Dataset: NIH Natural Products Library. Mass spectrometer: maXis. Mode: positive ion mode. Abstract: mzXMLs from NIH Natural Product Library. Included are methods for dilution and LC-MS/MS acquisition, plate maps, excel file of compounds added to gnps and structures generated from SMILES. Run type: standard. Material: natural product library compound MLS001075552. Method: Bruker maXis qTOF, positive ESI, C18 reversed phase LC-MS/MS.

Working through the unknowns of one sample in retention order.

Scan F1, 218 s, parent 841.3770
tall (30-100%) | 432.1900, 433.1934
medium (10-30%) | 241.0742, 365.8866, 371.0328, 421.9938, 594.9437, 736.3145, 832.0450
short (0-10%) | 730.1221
[2M+Na]+ of C23H27N3O4; a weak lead is COc1ccccc1CNC(=O)CCC(=O)N1CC2CC(C1)c1cccc(=O)n1C2 or something close to it. Another ion of the same compound would help confirm this. Estimated probability 0.66.

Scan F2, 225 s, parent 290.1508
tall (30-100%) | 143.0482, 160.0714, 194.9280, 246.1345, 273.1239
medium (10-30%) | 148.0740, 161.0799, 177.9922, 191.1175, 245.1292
Precursor loses NH3 to 273.1239, CH3NO to 245.1292. Candidate ion formulas, none certain: C15H20N3O3+ (score 0.86, explains 71%). The first would be C15H19N3O3 as [M+H]+. Assuming C15H20N3O3+: fragment formulas: 273.1239 C15H17N2O3+, 245.1292 C14H17N2O2+, 191.1175 C11H15N2O+, 160.0714 C5H10N3O3+. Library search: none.

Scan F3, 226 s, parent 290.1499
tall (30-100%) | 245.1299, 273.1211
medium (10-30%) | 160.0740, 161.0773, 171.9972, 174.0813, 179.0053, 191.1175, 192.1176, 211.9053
Precursor loses CH3NO to 245.1299. Candidate ion formulas, none certain: C15H20N3O3+ (score 0.81, explains 43%). The first would be C15H19N3O3 as [M+H]+. Assuming C15H20N3O3+: fragments: 273.1211 C15H17N2O3+, 245.1299 C14H17N2O2+, 191.1175 C11H15N2O+, 160.0740 C5H10N3O3+. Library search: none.

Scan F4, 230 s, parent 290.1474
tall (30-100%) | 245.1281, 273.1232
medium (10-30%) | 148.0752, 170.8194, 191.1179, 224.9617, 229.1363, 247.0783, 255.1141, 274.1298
Precursor loses NH3 to 273.1232, CH3NO to 245.1281. Candidate ion formulas, none certain: C15H20N3O3+ (score 0.70, explains 64%). The first would be C15H19N3O3 as [M+H]+. Assuming C15H20N3O3+: fragments: 273.1232 C15H17N2O3+, 255.1141 C15H15N2O2+, 245.1281 C14H17N2O2+, 229.1363 C14H17N2O+, 191.1179 C11H15N2O+, 148.0752 C9H10NO+. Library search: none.

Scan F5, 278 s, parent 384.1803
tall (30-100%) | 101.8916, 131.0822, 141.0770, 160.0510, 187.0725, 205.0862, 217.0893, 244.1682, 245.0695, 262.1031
Ion formula probably C22H26NO5+. Some main peaks are unassigned, so the spectrum may be mixed.

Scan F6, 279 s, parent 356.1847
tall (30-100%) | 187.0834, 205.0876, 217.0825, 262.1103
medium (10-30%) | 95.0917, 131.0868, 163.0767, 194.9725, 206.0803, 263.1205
Ion formula probably C21H26NO4+. Estimated probability 0.81.
Annotated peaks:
m/z 131.0868 C10H11+
m/z 163.0767 C10H11O2+
m/z 205.0876 C12H13O3+
m/z 206.0803 C11H12NO3+
m/z 262.1103 C14H16NO4+ (loss of C7H10)

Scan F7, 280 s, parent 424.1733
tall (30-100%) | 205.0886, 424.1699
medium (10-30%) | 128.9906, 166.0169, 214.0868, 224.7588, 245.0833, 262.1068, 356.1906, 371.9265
Ion formula probably C22H27NNaO6+. Another ion of the same compound would help confirm this. Estimated probability 0.75.
Annotated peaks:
m/z 245.0833 C14H13O4+
m/z 356.1906 C21H26NO4+ (loss of CHNaO2)
m/z 424.1699 C22H27NNaO6+ precursor

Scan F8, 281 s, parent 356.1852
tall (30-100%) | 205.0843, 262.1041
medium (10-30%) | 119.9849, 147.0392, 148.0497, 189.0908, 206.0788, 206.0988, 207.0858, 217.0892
Ion formula probably C21H26NO4+. This scan alone may not settle the call. Some main peaks are unassigned, so the spectrum may be mixed.

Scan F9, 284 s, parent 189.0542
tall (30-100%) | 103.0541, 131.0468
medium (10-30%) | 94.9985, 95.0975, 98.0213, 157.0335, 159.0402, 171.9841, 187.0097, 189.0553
Ion formula probably C11H9O3+. Some main peaks are unassigned, so the spectrum may be mixed.

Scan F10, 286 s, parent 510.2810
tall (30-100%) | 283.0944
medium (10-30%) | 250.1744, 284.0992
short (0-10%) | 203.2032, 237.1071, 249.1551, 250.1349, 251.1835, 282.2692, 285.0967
Candidate ion formulas, none certain: C23H45NO9P+ (score 0.16, explains 68%). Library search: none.

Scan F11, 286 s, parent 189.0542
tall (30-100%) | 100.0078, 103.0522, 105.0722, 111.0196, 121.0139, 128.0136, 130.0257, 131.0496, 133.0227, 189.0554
Ion formula probably C11H9O3+. This scan alone may not settle the call. Some main peaks are unassigned, so the spectrum may be mixed.

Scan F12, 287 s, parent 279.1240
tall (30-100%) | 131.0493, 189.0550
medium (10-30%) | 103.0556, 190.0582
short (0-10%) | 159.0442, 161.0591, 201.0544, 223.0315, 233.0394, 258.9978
Ion C15H19O5+, likely [M+H]+ of C15H18O5; structure open. Estimated probability 0.84.
Annotated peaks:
m/z 103.0556 C8H7+
m/z 131.0493 C9H7O+
m/z 159.0442 C10H7O2+
m/z 161.0591 C10H9O2+
m/z 189.0550 C11H9O3+ (loss of C4H10O2)
m/z 201.0544 C12H9O3+ (loss of C3H10O2)
Candidates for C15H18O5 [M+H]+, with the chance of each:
Meranzin, COc1ccc2ccc(=O)oc2c1CC(O)C(C)(C)O (0.31)
8-(2,3-dihydroxypentyl)-7-methoxychromen-2-one, CCC(O)C(O)Cc1c(OC)ccc2ccc(=O)oc12 (0.10)
none of these (0.59)

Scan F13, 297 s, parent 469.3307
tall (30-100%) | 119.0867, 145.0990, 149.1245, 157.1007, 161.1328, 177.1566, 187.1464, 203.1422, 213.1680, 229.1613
Ion formula probably C30H45O4+. Estimated probability 0.87.
Annotated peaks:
m/z 119.0867 C9H11+
m/z 157.1007 C12H13+
m/z 161.1328 C12H17+
m/z 203.1422 C14H19O+
m/z 229.1613 C16H21O+

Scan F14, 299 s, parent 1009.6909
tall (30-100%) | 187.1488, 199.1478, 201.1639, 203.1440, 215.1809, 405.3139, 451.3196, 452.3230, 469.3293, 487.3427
Ion formula probably C60H97O12+. Another ion of the same compound would help confirm this. Estimated probability 0.80.
Annotated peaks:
m/z 187.1488 C14H19+
m/z 199.1478 C15H19+
m/z 201.1639 C15H21+
m/z 203.1440 C14H19O+
m/z 215.1809 C16H23+
m/z 405.3139 C29H41O+
m/z 451.3196 C30H43O3+
m/z 469.3293 C30H45O4+

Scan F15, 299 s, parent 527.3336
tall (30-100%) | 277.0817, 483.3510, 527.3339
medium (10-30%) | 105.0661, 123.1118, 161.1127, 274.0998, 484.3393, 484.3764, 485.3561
Ion formula probably C30H48NaO6+.
